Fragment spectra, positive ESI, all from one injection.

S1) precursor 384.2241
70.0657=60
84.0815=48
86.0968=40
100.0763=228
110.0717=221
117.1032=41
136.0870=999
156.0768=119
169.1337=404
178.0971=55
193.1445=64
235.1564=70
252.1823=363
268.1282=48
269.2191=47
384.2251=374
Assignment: Precursor loses C5H8O4 to 252.1823. Candidate ion formulas, none certain: C17H30N5O5+ (69% of fragment height). Top candidate: [M+H]+ of C17H29N5O5. Assuming C17H30N5O5+: fragment formulas: 252.1823 C12H22N5O+, 235.1564 C12H19N4O+, 178.0971 C9H12N3O+, 169.1337 C9H17N2O+, 156.0768 C6H10N3O2+, 136.0870 C7H10N3+, 117.1032 C5H13N2O+, 110.0717 C5H8N3+, 100.0763 C5H10NO+, 86.0968 C5H12N+, 84.0815 C5H10N+, 70.0657 C4H8N+. Observed at 0.3 min.

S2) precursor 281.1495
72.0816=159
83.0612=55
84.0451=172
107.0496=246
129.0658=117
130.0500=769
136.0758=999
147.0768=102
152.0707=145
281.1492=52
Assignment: [M+H]+ of C14H20N2O4; probably Tyrosyl-Valine, CC(C)C(NC(=O)C(N)Cc1ccc(O)cc1)C(=O)O or a near isomer. (p = 0.77). Observed at 0.6 min.
Annotated peaks: 281.1492 C14H21N2O4+ precursor; 152.0707 C8H10NO2+; 147.0768 C5H11N2O3+; 136.0758 C8H10NO+; 130.0500 C5H8NO3+; 129.0658 C5H9N2O2+; 107.0496 C7H7O+; 84.0451 C4H6NO+; 83.0612 C4H7N2+; 72.0816 C4H10N+
Chance of each structure for C14H20N2O4 [M+H]+: Tyrosyl-Valine, CC(C)C(NC(=O)C(N)Cc1ccc(O)cc1)C(=O)O: 0.29; other: 0.71

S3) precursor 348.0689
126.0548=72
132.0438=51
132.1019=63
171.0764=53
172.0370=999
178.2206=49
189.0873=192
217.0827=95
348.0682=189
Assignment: C14H15NNaO8+; most likely C14H15NO8 as [M+Na]+. No structure assigned. (p = 0.80). Observed at 0.7 min.
Annotated peaks: 348.0682 C14H15NNaO8+ precursor; 172.0370 C8H7NNaO2+; 132.0438 C8H6NO+; 126.0548 C6H8NO2+
Chance of each structure for C14H15NO8 [M+Na]+: Dihyroxy-1H-indole glucuronide I, O=C(O)C1OC(Oc2cc3[nH]ccc3cc2O)C(O)C(O)C1O: 0.08; O=C1Nc2ccccc2C1OC1OC(C(=O)O)C(O)C(O)C1O (in silico): 0.05; other: 0.87

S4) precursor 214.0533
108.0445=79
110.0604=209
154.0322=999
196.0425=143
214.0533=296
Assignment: [M+H]+ of C9H11NO3S; best candidate, uncertain: N-(4-hydroxy-3-methylsulfinylphenyl)acetamide, CC(=O)Nc1ccc(O)c(S(C)=O)c1. (p = 0.66). Observed at 0.8 min.
Annotated peaks: 214.0533 C9H12NO3S+ precursor; 196.0425 C9H10NO2S+ loss of H2O; 154.0322 C7H8NOS+ loss of C2H4O2; 110.0604 C6H8NO+; 108.0445 C6H6NO+
Chance of each structure for C9H11NO3S [M+H]+: N-(4-hydroxy-3-methylsulfinylphenyl)acetamide, CC(=O)Nc1ccc(O)c(S(C)=O)c1: 0.66; other: 0.34

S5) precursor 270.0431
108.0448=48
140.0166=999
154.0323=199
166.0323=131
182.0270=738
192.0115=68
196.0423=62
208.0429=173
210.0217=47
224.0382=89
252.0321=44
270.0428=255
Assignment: [M+H]+ of C11H11NO5S; best candidate, uncertain: 3-(5-acetamido-2-hydroxyphenyl)sulfanyl-2-oxopropanoic acid, CC(=O)Nc1ccc(O)c(SCC(=O)C(=O)O)c1. (p = 0.53). Observed at 0.9 min.
Annotated peaks: 270.0428 C11H12NO5S+ precursor; 252.0321 C11H10NO4S+ loss of H2O; 224.0382 C10H10NO3S+ loss of CH2O2; 210.0217 C9H8NO3S+ loss of C2H4O2; 208.0429 C10H10NO2S+ loss of CH2O3; 196.0423 C9H10NO2S+ loss of C2H2O3; 192.0115 C9H6NO2S+ loss of C2H6O3; 182.0270 C8H8NO2S+ loss of C3H4O3; 166.0323 C8H8NOS+; 154.0323 C7H8NOS+; 140.0166 C6H6NOS+; 108.0448 C6H6NO+
Chance of each structure for C11H11NO5S [M+H]+: 3-(5-acetamido-2-hydroxyphenyl)sulfanyl-2-oxopropanoic acid, CC(=O)Nc1ccc(O)c(SCC(=O)C(=O)O)c1: 0.53; other: 0.47

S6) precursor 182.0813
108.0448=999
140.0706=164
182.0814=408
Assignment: [M+H]+ of C9H11NO3; best candidate, uncertain: N-(4-hydroxy-3-methoxyphenyl)acetamide, COc1cc(NC(C)=O)ccc1O. (p = 0.53). Observed at 1.0 min.
Annotated peaks: 182.0814 C9H12NO3+ precursor; 140.0706 C7H10NO2+ loss of C2H2O; 108.0448 C6H6NO+ loss of C3H6O2
Chance of each structure for C9H11NO3 [M+H]+: N-(4-hydroxy-3-methoxyphenyl)acetamide, COc1cc(NC(C)=O)ccc1O: 0.53; N-(3-hydroxy-4-methoxyphenyl)acetamide, COc1ccc(NC(C)=O)cc1O: 0.09; other: 0.38

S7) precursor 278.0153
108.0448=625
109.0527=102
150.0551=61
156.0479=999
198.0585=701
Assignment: [M+H]+ of C9H11NO5S2; best candidate, uncertain: 3-(methylthio)acetaminophen sulfate, CSc1cc(NC(C)=O)ccc1OS(=O)(=O)O. Class: Organic sulfuric acids and derivatives. (p = 0.58). Observed at 1.2 min.
Annotated peaks: 198.0585 C9H12NO2S+ loss of SO3; 156.0479 C7H10NOS+; 150.0551 C8H8NO2+; 109.0527 C6H7NO+•; 108.0448 C6H6NO+
Chance of each structure for C9H11NO5S2 [M+H]+: 3-(methylthio)acetaminophen sulfate, CSc1cc(NC(C)=O)ccc1OS(=O)(=O)O: 0.58; other: 0.42

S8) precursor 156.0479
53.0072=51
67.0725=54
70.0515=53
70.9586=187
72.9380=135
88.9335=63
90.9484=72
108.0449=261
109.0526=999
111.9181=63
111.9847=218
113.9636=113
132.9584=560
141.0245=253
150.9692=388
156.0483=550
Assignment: Precursor loses CH4S to 108.0449. Fragments with one fitting formula: 108.0449 C6H6NO+. Observed at 1.2 min.

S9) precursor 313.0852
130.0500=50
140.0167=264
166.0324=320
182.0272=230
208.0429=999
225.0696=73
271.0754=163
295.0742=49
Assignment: [M+H]+ of C13H16N2O5S, probably Acetaminophen mercapturate, CC(=O)Nc1ccc(O)c(SCC(NC(C)=O)C(=O)O)c1. (p = 0.75). Observed at 1.4 min.
Annotated peaks: 271.0754 C11H15N2O4S+ loss of C2H2O; 225.0696 C10H13N2O2S+ loss of C3H4O3; 208.0429 C10H10NO2S+; 182.0272 C8H8NO2S+ (piece *Sc1cc(NC(C)=O)ccc1O); 166.0324 C8H8NOS+; 140.0167 C6H6NOS+; 130.0500 C5H8NO3+ (piece *CC(NC(C)=O)C(=O)O)
Chance of each structure for C13H16N2O5S [M+H]+: Acetaminophen mercapturate, CC(=O)Nc1ccc(O)c(SCC(NC(C)=O)C(=O)O)c1: 0.75; other: 0.25

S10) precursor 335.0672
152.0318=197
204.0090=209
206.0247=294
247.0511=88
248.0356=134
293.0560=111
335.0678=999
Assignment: [M+Na]+ of C13H16N2O5S, probably Acetaminophen mercapturate, CC(=O)Nc1ccc(O)c(SCC(NC(C)=O)C(=O)O)c1. (p = 0.73). Observed at 1.4 min.
Annotated peaks: 335.0678 C13H16N2NaO5S+ precursor; 248.0356 C10H11NNaO3S+ loss of C3H5NO2; 247.0511 C10H12N2NaO2S+ loss of C3H4O3; 206.0247 C8H9NNaO2S+; 204.0090 C8H7NNaO2S+; 152.0318 C5H7NNaO3+
Chance of each structure for C13H16N2O5S [M+Na]+: Acetaminophen mercapturate, CC(=O)Nc1ccc(O)c(SCC(NC(C)=O)C(=O)O)c1: 0.73; other: 0.27

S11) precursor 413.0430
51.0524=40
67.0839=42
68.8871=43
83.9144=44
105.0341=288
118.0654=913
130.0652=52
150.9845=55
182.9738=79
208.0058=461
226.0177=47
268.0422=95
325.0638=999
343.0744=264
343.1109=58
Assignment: Likely iron adduct ion: FeC18H17N2O6+. (p = 0.65). Observed at 1.4 min.

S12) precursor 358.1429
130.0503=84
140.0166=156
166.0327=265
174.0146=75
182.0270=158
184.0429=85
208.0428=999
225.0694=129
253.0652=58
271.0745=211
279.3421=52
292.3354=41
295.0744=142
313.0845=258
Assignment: Precursor loses C2H7N to 313.0845. Fragments with one fitting formula: 130.0503 C5H8NO3+. Candidate ion formulas, none certain: C15H24N3O5S+ (67% of fragment height). Observed at 1.4 min.

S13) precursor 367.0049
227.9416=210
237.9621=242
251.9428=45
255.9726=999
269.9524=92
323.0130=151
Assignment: Likely inorganic or metal-containing ion. (p = 0.80). Observed at 1.5 min.

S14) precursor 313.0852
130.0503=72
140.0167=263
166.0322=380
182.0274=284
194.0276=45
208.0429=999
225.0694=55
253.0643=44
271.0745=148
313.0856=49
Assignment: [M+H]+ of C13H16N2O5S, probably Acetaminophen mercapturate, CC(=O)Nc1ccc(O)c(SCC(NC(C)=O)C(=O)O)c1. (p = 0.75). Observed at 1.7 min.
Annotated peaks: 313.0856 C13H17N2O5S+ precursor; 271.0745 C11H15N2O4S+ loss of C2H2O; 253.0643 C11H13N2O3S+ loss of C2H4O2; 225.0694 C10H13N2O2S+ loss of C3H4O3; 208.0429 C10H10NO2S+; 194.0276 C9H8NO2S+; 182.0274 C8H8NO2S+ (piece *Sc1cc(NC(C)=O)ccc1O); 166.0322 C8H8NOS+; 140.0167 C6H6NOS+; 130.0503 C5H8NO3+ (piece *CC(NC(C)=O)C(=O)O)
Chance of each structure for C13H16N2O5S [M+H]+: Acetaminophen mercapturate, CC(=O)Nc1ccc(O)c(SCC(NC(C)=O)C(=O)O)c1: 0.75; other: 0.25

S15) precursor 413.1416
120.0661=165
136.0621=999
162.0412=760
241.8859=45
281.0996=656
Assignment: [M+H]+ of C15H20N6O8, probably N6-Threonylcarbamoyladenosine, CC(O)C(NC(=O)Nc1ncnc2c1ncn2C1OC(CO)C(O)C1O)C(=O)O. Class: Purine nucleosides. (p = 0.76). Observed at 1.7 min.
Annotated peaks: 281.0996 C10H13N6O4+ (piece *n1cnc2c(NC(=O)NC(C(=O)O)C(C)O)ncnc21); 162.0412 C6H4N5O+; 136.0621 C5H6N5+ protonated adenine; 120.0661 C4H10NO3+ (piece *NC(C(=O)O)C(C)O)
Chance of each structure for C15H20N6O8 [M+H]+: N6-Threonylcarbamoyladenosine, CC(O)C(NC(=O)Nc1ncnc2c1ncn2C1OC(CO)C(O)C1O)C(=O)O: 0.76; other: 0.24

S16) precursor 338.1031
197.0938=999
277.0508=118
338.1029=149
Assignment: Candidate ion formulas, none certain: C17H18ClN3NaO+ (67% of fragment height). Observed at 2.0 min.

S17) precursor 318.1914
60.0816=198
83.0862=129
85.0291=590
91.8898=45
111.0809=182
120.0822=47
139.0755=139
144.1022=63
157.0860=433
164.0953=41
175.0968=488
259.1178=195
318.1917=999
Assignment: A weak lead: CAR 8:1;O2, C15H27NO6, [M+H]+. (p = 0.68). Observed at 2.2 min.
Annotated peaks: 318.1917 C15H28NO6+ precursor; 259.1178 C12H19O6+ loss of C3H9N; 175.0968 C8H15O4+; 157.0860 C8H13O3+; 144.1022 C7H14NO2+; 139.0755 C8H11O2+; 111.0809 C7H11O+; 85.0291 C4H5O2+; 83.0862 C6H11+; 60.0816 C3H10N+

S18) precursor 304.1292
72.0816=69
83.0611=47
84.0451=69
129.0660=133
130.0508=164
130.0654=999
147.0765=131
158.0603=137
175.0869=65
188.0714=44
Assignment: [M+H]+ of C15H17N3O4, probably indol-3-ylacetylglutamine, NC(=O)CCC(NC(=O)Cc1c[nH]c2ccccc12)C(=O)O. (p = 0.71). Observed at 2.3 min.
Annotated peaks: 188.0714 C11H10NO2+; 175.0869 C10H11N2O+ (piece *NC(=O)Cc1c[nH]c2ccccc12); 158.0603 C10H8NO+ (piece *C(=O)Cc1c[nH]c2ccccc12); 147.0765 C5H11N2O3+ (piece *NC(CCC(N)=O)C(=O)O); 130.0654 C9H8N+ indolylmethyl (quinolinium); 130.0508 C5H8NO3+ (piece *C(CCC(N)=O)C(=O)O); 129.0660 C5H9N2O2+; 84.0451 C4H6NO+; 83.0611 C4H7N2+; 72.0816 C4H10N+
Chance of each structure for C15H17N3O4 [M+H]+: indol-3-ylacetylglutamine, NC(=O)CCC(NC(=O)Cc1c[nH]c2ccccc12)C(=O)O: 0.71; other: 0.29

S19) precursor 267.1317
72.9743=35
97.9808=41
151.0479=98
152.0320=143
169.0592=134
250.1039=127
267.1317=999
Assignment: [M+Na]+ of C11H20N2O4; probably hexanoylglutamine, CCCCCC(=O)NC(CCC(N)=O)C(=O)O or a near isomer. (p = 0.86). Observed at 2.3 min.
Annotated peaks: 267.1317 C11H20N2NaO4+ precursor; 169.0592 C5H10N2NaO3+ loss of C6H10O; 152.0320 C5H7NNaO3+; 151.0479 C5H8N2NaO2+
Chance of each structure for C11H20N2O4 [M+Na]+: hexanoylglutamine, CCCCCC(=O)NC(CCC(N)=O)C(=O)O: 0.35; isocaproylglutamine, CC(C)CCC(=O)NC(CCC(N)=O)C(=O)O: 0.07; other: 0.58

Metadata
Sample origin: Homo sapiens
Acquired on: Q Exactive
Preparation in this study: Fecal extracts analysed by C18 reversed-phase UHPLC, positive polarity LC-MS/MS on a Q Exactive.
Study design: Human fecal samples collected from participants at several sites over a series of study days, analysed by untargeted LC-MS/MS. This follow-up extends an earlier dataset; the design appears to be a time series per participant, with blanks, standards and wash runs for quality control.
Run details: time: day 03; material: feces; method: C18 RP-UHPLC, positive LC-MS/MS, Q Exactive
Study: SEED - Hyperbaric Follow-Up Nov 2020
